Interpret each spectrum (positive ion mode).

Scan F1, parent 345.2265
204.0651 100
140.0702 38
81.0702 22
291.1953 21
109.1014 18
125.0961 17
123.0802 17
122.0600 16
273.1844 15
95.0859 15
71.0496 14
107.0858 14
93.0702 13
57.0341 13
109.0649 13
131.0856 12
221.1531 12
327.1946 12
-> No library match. No confident formula. Neutral losses: 3 H2O to 291.1953. Low-mass fragments fit 140.0702 C7H10NO2+, 131.0856 C10H11+, 125.0961 C8H13O+, 123.0802 C8H11O+, 122.0600 C7H8NO+, 109.1014 C8H13+, 109.0649 C7H9O+, 107.0858 C8H11+, 95.0859 C7H11+, 93.0702 C7H9+, 81.0702 C6H9+, 71.0496 C4H7O+. RT = 8.7 min

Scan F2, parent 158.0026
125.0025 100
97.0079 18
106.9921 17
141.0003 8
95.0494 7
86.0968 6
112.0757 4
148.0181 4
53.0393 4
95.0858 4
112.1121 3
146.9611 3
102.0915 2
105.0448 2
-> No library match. No confident formula. RT = 8.7 min

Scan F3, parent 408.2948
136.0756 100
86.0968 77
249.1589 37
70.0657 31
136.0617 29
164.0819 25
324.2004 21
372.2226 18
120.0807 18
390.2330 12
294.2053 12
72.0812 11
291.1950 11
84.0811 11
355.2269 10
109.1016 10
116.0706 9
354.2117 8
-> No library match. No confident formula. Low-mass fragments fit 136.0756 C8H10NO+, 136.0617 C5H6N5+, 120.0807 C8H10N+, 116.0706 C5H10NO2+, 109.1016 C8H13+, 86.0968 C5H12N+, 84.0811 C5H10N+, 72.0812 C4H10N+. Often a marker: 136.0756 (tyrosine immonium), 136.0617 (protonated adenine), 120.0807 (phenylalanine immonium); isomers are possible. RT = 8.7 min

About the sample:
Sample origin: Mus musculus
Treatment: high-fat diet
Title: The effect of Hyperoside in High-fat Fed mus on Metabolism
Tags: hyperin, intestinal flora, transcriptomics, metabolomics
